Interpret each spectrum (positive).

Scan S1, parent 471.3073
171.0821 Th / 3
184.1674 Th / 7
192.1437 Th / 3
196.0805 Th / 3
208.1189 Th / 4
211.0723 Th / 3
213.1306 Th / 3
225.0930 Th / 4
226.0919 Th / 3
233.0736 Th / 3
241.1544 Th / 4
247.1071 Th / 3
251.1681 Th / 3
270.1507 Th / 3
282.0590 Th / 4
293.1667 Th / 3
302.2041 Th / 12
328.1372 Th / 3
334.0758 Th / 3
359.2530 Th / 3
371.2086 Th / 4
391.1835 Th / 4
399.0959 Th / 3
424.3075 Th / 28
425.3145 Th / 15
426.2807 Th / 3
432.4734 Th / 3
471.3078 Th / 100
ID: Ion formula probably C29H43O5+. A better scan would help confirm this. Retention 283 s.

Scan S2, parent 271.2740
183.1748 Th / 3
185.1341 Th / 1
212.1519 Th / 1
213.0929 Th / 1
217.1064 Th / 1
228.1747 Th / 1
230.0738 Th / 1
240.2322 Th / 100 (C15H30NO+ loss of CH5N)
241.2348 Th / 23
242.2411 Th / 1
243.1942 Th / 1
254.2466 Th / 12 (C16H32NO+ loss of NH3)
255.2494 Th / 9
ID: Likely formula C16H34N2O ([M+H]+, ion C16H35N2O+). A better scan would help confirm this. Retention 315 s.
Ranked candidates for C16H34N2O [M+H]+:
0.27 N-[3-(methylamino)propyl]dodecanamide, CCCCCCCCCCCC(=O)NCCCNC
0.06 N-(3-aminopropyl)-N-methyldodecanamide, CCCCCCCCCCCC(=O)N(C)CCCN
0.67 other

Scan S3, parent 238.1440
166.0860 Th / 2
173.1326 Th / 4
178.1231 Th / 100 (C11H16NO+ loss of C2H4O2)
179.1246 Th / 37
194.0487 Th / 3
195.0769 Th / 4
226.1317 Th / 2
227.0486 Th / 4
ID: Ion formula probably C13H20NO3+. Retention 294 s.

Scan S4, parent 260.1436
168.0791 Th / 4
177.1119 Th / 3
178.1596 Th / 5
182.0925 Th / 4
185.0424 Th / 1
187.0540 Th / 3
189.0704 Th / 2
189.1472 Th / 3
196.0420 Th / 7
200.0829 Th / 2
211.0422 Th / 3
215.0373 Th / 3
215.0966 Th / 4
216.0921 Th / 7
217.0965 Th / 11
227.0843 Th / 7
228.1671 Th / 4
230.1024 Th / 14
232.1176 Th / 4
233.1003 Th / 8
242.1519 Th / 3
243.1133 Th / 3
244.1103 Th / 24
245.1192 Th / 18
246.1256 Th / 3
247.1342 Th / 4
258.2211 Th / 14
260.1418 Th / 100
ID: Ion formula C19H18N+; adduct and structure open. A better scan would help confirm this. Retention 308 s.

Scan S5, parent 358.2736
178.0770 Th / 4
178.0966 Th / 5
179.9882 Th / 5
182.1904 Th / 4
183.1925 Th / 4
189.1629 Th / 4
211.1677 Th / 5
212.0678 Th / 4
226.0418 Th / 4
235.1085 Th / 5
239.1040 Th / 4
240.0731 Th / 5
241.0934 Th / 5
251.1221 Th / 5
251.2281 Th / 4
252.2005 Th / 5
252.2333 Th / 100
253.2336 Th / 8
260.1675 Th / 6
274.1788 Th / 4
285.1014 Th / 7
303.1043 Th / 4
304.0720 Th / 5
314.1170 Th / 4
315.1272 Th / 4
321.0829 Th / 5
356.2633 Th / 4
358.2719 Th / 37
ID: Ion formula probably C23H36NO2+. Retention 296 s.

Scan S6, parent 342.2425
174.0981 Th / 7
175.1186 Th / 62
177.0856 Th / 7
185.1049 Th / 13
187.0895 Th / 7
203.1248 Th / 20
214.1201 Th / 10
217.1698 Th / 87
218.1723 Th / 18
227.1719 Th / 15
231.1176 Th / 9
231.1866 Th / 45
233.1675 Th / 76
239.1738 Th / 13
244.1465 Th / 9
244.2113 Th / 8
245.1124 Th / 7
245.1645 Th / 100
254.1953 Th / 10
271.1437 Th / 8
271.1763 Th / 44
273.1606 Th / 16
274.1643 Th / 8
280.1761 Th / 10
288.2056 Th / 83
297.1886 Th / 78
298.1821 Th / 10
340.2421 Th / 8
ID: Ion formula probably C22H32NO2+. A better scan would help confirm this. Some main peaks are unassigned, so the spectrum may be mixed. Retention 284 s.

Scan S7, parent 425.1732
178.0767 Th / 11 (C14H10+•)
197.0943 Th / 9
207.0822 Th / 17
209.0694 Th / 10
211.0761 Th / 100 (C14H11O2+)
212.0773 Th / 13
213.0903 Th / 56 (C14H13O2+)
225.0900 Th / 98 (C15H13O2+)
227.1054 Th / 11 (C15H15O2+)
237.0923 Th / 26
241.0938 Th / 9
243.1025 Th / 9 (C15H15O3+)
250.1132 Th / 11
255.0891 Th / 9
256.1354 Th / 10
260.0595 Th / 11
286.1081 Th / 11
289.1235 Th / 10
300.1712 Th / 9
305.1174 Th / 20 (C20H17O3+)
306.1104 Th / 20
313.1219 Th / 22 (C22H17O2+)
317.1160 Th / 29 (C21H17O3+)
318.1224 Th / 10
327.1208 Th / 10
331.1325 Th / 21 (C22H19O3+ loss of C6H6O)
335.1533 Th / 20
387.1060 Th / 11
ID: Ion formula probably C28H25O4+. Retention 301 s.

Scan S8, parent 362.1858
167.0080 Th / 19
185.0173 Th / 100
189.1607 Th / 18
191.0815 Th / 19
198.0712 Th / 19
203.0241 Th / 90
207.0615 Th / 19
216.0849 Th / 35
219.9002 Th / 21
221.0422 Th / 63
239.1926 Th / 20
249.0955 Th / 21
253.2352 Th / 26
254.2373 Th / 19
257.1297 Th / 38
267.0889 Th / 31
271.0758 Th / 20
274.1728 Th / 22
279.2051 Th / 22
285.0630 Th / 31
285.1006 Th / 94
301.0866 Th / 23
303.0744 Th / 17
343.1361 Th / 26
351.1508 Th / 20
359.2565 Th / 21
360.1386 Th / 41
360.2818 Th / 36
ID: Ion formula probably C22H24N3O2+. Some main peaks are unassigned, so the spectrum may be mixed. Retention 294 s.

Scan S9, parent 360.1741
176.0815 Th / 5
183.1710 Th / 6
196.0955 Th / 8
201.1250 Th / 6
206.0994 Th / 7
225.0942 Th / 6
230.0984 Th / 21
231.1007 Th / 6
237.1249 Th / 5
238.1280 Th / 8
243.1035 Th / 22 (C18H13N+•)
244.1130 Th / 100 (C18H14N+)
245.1117 Th / 23
251.2191 Th / 7
251.9790 Th / 8
252.0647 Th / 9
252.2319 Th / 18
259.0753 Th / 7
260.1938 Th / 6
263.1635 Th / 21
268.0234 Th / 8
285.1692 Th / 6
297.0608 Th / 6
303.2185 Th / 6
313.1877 Th / 8
343.1313 Th / 6
358.2724 Th / 9
360.1756 Th / 50 (C27H22N+ (precursor))
ID: Ion formula probably C27H22N+. This ion alone may not settle the call. Retention 298 s.

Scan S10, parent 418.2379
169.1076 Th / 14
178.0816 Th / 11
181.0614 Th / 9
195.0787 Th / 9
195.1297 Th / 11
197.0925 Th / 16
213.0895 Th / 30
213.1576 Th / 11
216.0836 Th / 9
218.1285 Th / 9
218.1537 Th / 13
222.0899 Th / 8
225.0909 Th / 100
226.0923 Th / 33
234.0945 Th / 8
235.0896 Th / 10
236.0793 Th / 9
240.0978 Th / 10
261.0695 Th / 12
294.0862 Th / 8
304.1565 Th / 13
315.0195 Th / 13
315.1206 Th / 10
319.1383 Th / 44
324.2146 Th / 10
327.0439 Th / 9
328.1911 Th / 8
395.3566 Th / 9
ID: Ion formula probably C27H32NO3+. A better scan would help confirm this. Retention 300 s.

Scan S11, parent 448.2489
180.0914 Th / 7
185.0700 Th / 6
188.0744 Th / 14
197.1417 Th / 6
205.0971 Th / 9
209.1193 Th / 6
213.0945 Th / 9
218.1529 Th / 24 (C14H20NO+)
225.0906 Th / 19 (C15H13O2+)
244.1036 Th / 6
258.0016 Th / 8
269.1031 Th / 13 (C16H15NO3+•)
270.1614 Th / 100 (C18H22O2+•)
271.1615 Th / 16
294.0719 Th / 10
298.1533 Th / 45
299.1631 Th / 12 (C19H23O3+)
302.1484 Th / 7
324.1924 Th / 14
327.1071 Th / 13
344.1396 Th / 12 (C23H20O3+•)
347.1260 Th / 8 (C22H19O4+)
369.2287 Th / 7
397.2201 Th / 11
411.2421 Th / 8
430.2342 Th / 12
441.1968 Th / 18
442.1974 Th / 6
ID: Ion formula probably C28H34NO4+. A better scan would help confirm this. Retention 288 s.

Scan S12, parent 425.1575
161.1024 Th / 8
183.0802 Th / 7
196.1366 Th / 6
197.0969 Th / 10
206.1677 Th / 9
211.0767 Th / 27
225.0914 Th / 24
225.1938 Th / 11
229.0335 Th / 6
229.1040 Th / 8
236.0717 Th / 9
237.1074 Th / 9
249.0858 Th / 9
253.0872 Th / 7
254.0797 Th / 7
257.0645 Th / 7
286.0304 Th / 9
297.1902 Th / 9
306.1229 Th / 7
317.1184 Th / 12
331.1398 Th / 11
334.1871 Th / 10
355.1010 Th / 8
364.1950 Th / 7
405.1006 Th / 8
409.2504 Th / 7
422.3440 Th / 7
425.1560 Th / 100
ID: Ion formula probably C22H26NaO7+. A better scan would help confirm this. Retention 305 s.

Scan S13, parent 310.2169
173.0598 Th / 3
182.1562 Th / 10
182.1881 Th / 4
183.1145 Th / 2
183.1612 Th / 2
185.0420 Th / 3
185.0999 Th / 5
187.0755 Th / 4
197.1302 Th / 3
203.1429 Th / 3
210.1507 Th / 18
211.1125 Th / 100 (C15H15O+ loss of C6H13N)
212.1165 Th / 12
219.1734 Th / 4
220.1013 Th / 2
220.1752 Th / 2
221.1362 Th / 4
222.0974 Th / 3
223.0775 Th / 3
228.1029 Th / 32
229.1024 Th / 4
230.0947 Th / 3
230.8686 Th / 3
235.0767 Th / 3
245.0690 Th / 3
267.0969 Th / 4
267.2115 Th / 3
302.2015 Th / 3
ID: Ion formula probably C21H28NO+. Retention 291 s.

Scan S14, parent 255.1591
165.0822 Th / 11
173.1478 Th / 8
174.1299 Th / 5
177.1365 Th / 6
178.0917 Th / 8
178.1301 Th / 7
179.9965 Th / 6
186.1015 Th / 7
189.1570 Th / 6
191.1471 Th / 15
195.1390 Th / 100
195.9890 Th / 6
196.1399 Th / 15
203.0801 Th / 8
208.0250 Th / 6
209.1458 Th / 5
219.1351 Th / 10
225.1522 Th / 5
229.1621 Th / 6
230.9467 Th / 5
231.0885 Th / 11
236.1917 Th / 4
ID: Ion formula C14H23O4+; adduct and structure open. This ion alone may not settle the call. Retention 302 s.

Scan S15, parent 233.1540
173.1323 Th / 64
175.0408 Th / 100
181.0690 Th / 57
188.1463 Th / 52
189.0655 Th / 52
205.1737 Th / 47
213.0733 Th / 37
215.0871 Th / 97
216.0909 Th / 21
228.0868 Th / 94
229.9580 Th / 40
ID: Ion formula probably C15H21O2+. May be an in-source fragment. Retention 307 s.

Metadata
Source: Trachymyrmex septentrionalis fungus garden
Acquired on: maXis
Run details: method: C18 reversed phase, ESI, maXis Q-TOF; material: fungus garden; extract: dichloromethane/methanol
Title: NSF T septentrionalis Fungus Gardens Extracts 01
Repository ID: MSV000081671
